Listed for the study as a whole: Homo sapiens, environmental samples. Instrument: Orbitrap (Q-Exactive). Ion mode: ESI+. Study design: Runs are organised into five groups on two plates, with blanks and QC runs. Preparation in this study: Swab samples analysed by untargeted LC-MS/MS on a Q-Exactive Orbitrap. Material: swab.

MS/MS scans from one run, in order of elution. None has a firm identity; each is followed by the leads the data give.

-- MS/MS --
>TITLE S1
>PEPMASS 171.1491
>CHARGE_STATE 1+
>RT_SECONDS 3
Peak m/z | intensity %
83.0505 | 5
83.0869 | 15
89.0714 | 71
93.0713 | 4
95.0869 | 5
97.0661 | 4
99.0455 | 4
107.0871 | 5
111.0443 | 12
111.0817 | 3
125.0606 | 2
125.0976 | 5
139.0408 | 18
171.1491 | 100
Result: Ion C9H19N2O+, likely [M+H]+ of C9H18N2O; structure open.
Chance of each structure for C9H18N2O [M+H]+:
- 3-Cyclohexyl-1,1-dimethylurea, CN(C)C(=O)NC1CCCCC1 25%
- 1-Cyclohexyl-3-ethylurea, CCNC(=O)NC1CCCCC1 5%
- other 70%
Annotated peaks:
- 89.0714 C3H9N2O+ (loss of C6H10)
- 171.1491 C9H19N2O+ precursor

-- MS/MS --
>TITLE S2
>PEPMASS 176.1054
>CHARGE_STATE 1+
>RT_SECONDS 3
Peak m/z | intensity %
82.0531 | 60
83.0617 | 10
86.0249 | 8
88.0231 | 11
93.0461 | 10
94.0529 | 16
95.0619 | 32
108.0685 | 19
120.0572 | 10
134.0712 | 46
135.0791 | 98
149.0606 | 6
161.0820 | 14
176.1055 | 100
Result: By mass alone: 161.0820 C8H9N4+, 134.0712 C7H8N3+.

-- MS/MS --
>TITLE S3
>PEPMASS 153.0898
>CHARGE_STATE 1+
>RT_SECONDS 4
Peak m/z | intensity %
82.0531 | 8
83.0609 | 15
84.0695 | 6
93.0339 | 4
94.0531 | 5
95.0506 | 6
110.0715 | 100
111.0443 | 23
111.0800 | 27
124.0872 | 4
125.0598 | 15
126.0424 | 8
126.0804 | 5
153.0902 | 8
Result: Ion C9H13O2+, likely [M+H]+ of C9H12O2; structure open.

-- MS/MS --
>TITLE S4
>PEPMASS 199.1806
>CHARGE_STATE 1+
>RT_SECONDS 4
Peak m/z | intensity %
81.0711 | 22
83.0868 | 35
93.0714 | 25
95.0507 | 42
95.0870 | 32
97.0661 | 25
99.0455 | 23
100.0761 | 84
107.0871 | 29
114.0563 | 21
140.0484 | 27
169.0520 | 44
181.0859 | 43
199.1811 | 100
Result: Best ion formula, uncertain: C11H23N2O+. This ion alone may not settle the call.

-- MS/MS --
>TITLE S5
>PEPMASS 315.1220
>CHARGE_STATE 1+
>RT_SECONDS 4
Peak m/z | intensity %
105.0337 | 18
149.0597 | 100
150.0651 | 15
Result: [M+H]+ of C18H18O5; probably Diethylene glycol dibenzoate, O=C(OCCOCCOC(=O)c1ccccc1)c1ccccc1 or a near isomer.
Chance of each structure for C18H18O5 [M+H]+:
- Diethylene glycol dibenzoate, O=C(OCCOCCOC(=O)c1ccccc1)c1ccccc1 42%
- other 58%
Annotated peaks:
- 105.0337 C7H5O+
- 149.0597 C9H9O2+

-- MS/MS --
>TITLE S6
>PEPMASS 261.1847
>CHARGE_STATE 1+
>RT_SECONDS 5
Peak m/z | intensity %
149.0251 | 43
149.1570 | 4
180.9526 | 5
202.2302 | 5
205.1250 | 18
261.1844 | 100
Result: Best ion formula, uncertain: C17H25O2+. A better scan would help confirm this.

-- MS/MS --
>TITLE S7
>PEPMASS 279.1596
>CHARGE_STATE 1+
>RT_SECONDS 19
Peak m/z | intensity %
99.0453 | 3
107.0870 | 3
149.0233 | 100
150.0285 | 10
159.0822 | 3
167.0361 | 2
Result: Tentatively Dibutyl phthalate, CCCCOC(=O)c1ccccc1C(=O)OCCCC or a related isomer (C16H22O4, [M+H]+). Class: Benzene and substituted derivatives.
Chance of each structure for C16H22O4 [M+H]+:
- Dibutyl phthalate, CCCCOC(=O)c1ccccc1C(=O)OCCCC 54%
- Diisobutyl phthalate, CC(C)COC(=O)c1ccccc1C(=O)OCC(C)C 11%
- other 35%
Annotated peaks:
- 149.0233 C8H5O3+

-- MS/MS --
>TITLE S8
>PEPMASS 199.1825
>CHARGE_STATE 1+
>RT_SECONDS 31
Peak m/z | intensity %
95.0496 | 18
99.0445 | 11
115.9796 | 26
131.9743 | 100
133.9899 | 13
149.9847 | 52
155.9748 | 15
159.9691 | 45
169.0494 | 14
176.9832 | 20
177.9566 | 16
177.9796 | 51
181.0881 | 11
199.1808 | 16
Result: Unknown.

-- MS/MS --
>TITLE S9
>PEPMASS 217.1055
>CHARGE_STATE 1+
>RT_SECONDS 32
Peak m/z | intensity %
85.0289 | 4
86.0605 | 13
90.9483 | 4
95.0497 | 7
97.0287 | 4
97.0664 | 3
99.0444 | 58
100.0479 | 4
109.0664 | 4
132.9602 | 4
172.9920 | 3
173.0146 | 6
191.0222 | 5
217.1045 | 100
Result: Best ion formula, uncertain: C9H14N4NaO+. A better scan would help confirm this.

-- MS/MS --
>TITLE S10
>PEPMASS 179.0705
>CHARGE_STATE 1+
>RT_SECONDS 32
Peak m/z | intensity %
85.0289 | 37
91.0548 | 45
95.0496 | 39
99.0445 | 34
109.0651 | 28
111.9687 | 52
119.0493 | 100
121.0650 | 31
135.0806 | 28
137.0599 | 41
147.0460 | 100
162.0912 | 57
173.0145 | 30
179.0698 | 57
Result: Composition C10H11O3+; not identified further.

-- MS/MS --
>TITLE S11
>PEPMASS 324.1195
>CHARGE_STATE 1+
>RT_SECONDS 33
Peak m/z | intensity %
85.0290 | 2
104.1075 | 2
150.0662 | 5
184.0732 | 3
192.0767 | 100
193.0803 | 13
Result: Mass differences fit C5H8O4 to 192.0767. Formula candidates: C14H18N3O6+ 0.08.

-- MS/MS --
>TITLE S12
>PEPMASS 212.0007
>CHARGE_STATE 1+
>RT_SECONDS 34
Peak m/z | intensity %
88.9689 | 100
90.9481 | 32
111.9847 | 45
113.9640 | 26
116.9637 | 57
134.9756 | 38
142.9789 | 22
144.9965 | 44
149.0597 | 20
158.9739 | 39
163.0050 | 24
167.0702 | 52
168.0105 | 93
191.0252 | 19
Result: Probably not a sample metabolite as such: iron adduct ion, FeC7H10NO3+.

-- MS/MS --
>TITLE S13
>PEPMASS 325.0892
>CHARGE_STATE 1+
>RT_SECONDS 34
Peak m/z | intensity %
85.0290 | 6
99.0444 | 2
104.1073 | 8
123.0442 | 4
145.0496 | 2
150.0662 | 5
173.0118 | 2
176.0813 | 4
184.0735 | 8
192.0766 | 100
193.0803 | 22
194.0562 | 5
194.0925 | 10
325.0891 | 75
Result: Composition C13H18NaO8+; not identified further. This ion alone may not settle the call.

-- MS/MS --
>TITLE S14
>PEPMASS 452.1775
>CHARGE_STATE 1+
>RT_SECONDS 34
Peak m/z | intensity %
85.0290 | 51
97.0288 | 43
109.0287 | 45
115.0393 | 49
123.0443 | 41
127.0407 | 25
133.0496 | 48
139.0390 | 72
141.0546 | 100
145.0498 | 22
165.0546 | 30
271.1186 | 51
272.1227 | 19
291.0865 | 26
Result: Best ion formula, uncertain: C18H30NO12+.
Annotated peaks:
- 85.0290 C4H5O2+
- 97.0288 C5H5O2+
- 109.0287 C6H5O2+
- 115.0393 C5H7O3+
- 123.0443 C7H7O2+
- 133.0496 C5H9O4+
- 139.0390 C7H7O3+
- 141.0546 C7H9O3+
- 145.0498 C6H9O4+
- 165.0546 C9H9O3+
- 271.1186 C13H19O6+
- 291.0865 C15H15O6+

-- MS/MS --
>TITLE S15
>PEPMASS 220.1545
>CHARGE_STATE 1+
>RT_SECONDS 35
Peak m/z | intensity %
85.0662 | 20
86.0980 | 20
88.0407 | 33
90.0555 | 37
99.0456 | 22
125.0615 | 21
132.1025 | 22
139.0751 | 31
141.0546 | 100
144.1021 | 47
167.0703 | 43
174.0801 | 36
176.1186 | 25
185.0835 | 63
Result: Best ion formula, uncertain: C10H22NO4+. A better scan would help confirm this. Much of the strong signal is not assigned to this ion.

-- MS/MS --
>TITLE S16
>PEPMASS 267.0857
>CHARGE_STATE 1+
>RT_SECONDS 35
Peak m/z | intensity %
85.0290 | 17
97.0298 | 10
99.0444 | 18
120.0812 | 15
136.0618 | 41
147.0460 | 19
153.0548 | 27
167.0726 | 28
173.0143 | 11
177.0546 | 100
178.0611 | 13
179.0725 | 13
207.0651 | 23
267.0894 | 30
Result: Mass differences fit C2H4O2 to 207.0651. By mass alone: 153.0548 C8H9O3+, 136.0618 C5H6N5+, 120.0812 C8H10N+, 99.0444 C5H7O2+. Commonly read as 136.0618 (protonated adenine), 120.0812 (phenylalanine immonium), though other structures fit.

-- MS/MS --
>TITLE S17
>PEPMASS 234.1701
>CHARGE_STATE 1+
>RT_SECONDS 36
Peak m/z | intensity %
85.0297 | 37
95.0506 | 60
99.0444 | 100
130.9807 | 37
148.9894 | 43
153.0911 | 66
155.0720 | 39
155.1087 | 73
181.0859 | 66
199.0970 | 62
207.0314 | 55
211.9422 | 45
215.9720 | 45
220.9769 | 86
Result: Ion C11H24NO4+, likely [M+NH4]+ of C11H20O4; structure open. Much of the strong signal is not assigned to this ion.

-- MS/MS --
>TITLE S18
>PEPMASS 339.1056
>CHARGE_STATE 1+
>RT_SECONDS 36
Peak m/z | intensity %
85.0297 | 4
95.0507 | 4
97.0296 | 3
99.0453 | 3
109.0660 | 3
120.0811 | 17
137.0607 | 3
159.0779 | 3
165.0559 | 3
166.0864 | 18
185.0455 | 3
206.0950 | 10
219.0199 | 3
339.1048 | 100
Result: By mass alone: 166.0864 C9H12NO2+, 120.0811 C8H10N+. Commonly read as 120.0811 (phenylalanine immonium), though other structures fit.

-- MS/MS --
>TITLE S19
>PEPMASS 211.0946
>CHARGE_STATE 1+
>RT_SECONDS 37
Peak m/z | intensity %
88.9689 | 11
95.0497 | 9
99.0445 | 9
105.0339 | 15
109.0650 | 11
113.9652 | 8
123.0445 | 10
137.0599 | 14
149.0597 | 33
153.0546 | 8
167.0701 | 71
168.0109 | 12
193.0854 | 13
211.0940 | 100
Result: Best ion formula, uncertain: C9H16NaO4+. A better scan would help confirm this.

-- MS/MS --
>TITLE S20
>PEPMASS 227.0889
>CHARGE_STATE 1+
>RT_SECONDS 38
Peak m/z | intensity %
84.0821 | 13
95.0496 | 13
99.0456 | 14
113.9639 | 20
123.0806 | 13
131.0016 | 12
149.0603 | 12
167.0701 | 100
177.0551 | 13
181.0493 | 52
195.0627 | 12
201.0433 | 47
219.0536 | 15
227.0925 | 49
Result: Mass differences fit CH4O to 195.0627.

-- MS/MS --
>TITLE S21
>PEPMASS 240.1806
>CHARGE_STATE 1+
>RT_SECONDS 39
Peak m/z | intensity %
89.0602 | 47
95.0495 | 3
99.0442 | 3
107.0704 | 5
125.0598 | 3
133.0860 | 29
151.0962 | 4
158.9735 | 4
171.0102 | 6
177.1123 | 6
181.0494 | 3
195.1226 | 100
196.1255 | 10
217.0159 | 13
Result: Likely 3,6,9,12-Tetraoxatetradecan-1-ol, CCOCCOCCOCCOCCO (C10H22O5, [M+NH4]+).
Chance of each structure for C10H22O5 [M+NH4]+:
- 3,6,9,12-Tetraoxatetradecan-1-ol, CCOCCOCCOCCOCCO 70%
- other 30%
Annotated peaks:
- 89.0602 C4H9O2+
- 107.0704 C4H11O3+ from *OCCOCCO
- 151.0962 C6H15O4+ from *OCCOCCOCCO
- 177.1123 C8H17O4+ (loss of C2H9NO)
- 195.1226 C8H19O5+ (loss of C2H7N)

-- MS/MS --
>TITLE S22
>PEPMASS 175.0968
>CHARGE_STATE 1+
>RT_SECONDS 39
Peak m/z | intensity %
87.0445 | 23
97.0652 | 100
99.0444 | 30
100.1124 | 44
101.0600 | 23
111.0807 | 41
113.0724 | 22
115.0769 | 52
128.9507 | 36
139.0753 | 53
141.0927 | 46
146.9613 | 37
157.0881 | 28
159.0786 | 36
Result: Composition C8H15O4+; not identified further. A better scan would help confirm this.

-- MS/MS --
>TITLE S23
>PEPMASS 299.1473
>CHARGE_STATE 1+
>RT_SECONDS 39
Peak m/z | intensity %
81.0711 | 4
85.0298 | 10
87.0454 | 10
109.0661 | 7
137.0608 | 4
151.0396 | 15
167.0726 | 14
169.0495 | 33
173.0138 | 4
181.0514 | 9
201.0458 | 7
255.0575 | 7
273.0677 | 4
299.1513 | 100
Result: By mass alone: 169.0495 C8H9O4+.

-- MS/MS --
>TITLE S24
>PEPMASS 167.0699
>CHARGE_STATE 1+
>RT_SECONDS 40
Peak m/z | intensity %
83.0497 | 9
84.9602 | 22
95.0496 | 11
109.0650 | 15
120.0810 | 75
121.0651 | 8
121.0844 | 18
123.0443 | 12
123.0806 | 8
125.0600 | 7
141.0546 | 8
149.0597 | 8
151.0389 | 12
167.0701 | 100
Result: Mass differences fit H2O to 149.0597, CH2O2 to 121.0651. By mass alone: 141.0546 C7H9O3+, 125.0600 C7H9O2+, 123.0443 C7H7O2+, 121.0651 C8H9O+, 109.0650 C7H9O+, 95.0496 C6H7O+, 83.0497 C5H7O+.

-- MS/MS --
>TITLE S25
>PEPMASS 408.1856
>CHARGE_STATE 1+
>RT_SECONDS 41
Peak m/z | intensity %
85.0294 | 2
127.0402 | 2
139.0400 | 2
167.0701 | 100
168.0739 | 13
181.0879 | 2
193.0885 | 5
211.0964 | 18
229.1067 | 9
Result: Tentatively COc1cc(CC(O)CO)cc(OC)c1OC1OC(CO)C(O)C(O)C1O or a related isomer (C17H26O10, [M+NH4]+).
Chance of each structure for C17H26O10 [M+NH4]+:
- COc1cc(CC(O)CO)cc(OC)c1OC1OC(CO)C(O)C(O)C1O 53%
- Todatriol glucoside, COc1cc(CC(O)COC2OC(CO)C(O)C(O)C2O)cc(O)c1OC 10%
- COc1cc(CC(O)COC2OC(CO)C(O)C(O)C2O)cc(OC)c1O 6%
- other 31%
Annotated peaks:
- 167.0701 C9H11O3+
- 211.0964 C11H15O4+
- 229.1067 C11H17O5+

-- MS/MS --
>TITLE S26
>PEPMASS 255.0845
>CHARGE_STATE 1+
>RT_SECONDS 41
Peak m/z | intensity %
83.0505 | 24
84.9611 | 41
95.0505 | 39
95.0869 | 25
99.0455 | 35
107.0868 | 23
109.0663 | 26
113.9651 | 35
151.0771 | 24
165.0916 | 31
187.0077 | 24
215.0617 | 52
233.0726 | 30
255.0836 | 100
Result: Best ion formula, uncertain: C10H16NaO6+. This ion alone may not settle the call.

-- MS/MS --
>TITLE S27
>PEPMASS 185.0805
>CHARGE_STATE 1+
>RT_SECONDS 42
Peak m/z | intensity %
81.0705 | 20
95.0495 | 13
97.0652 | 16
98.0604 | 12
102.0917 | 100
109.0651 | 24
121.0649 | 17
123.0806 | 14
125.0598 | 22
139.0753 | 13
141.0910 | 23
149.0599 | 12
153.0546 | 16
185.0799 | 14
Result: Ion C9H13O4+, likely [M+H]+ of C9H12O4; structure open.
Annotated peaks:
- 81.0705 C6H9+
- 95.0495 C6H7O+ (loss of C3H6O3)
- 97.0652 C6H9O+ (loss of C3H4O3)
- 109.0651 C7H9O+ (loss of C2H4O3)
- 121.0649 C8H9O+ (loss of CH2O2 + H2O)
- 125.0598 C7H9O2+ (loss of C2H4O2)
- 139.0753 C8H11O2+ (loss of CH2O2)
- 141.0910 C8H13O2+ (loss of CO2)
- 149.0599 C9H9O2+ (loss of 2 H2O)
- 153.0546 C8H9O3+ (loss of CH4O)
- 185.0799 C9H13O4+ precursor

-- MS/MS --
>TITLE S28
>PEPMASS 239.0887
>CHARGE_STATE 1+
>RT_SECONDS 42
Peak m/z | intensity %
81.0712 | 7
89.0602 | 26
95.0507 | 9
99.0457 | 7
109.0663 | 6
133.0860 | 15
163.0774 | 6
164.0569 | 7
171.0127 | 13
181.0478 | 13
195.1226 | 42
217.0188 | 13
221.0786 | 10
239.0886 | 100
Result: Composition C10H16NaO5+; not identified further. A better scan would help confirm this.

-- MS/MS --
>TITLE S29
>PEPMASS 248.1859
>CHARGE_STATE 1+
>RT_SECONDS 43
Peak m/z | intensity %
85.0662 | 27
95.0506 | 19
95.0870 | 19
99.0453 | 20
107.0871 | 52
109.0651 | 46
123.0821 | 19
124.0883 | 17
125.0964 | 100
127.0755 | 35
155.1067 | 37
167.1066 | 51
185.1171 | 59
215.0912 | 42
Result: Ion C12H26NO4+, likely [M+NH4]+ of C12H22O4; structure open.
Annotated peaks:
- 109.0651 C7H9O+
- 127.0755 C7H11O2+
- 155.1067 C9H15O2+ (loss of C3H11NO2)
- 167.1066 C10H15O2+ (loss of C2H11NO2)
- 185.1171 C10H17O3+ (loss of C2H9NO)
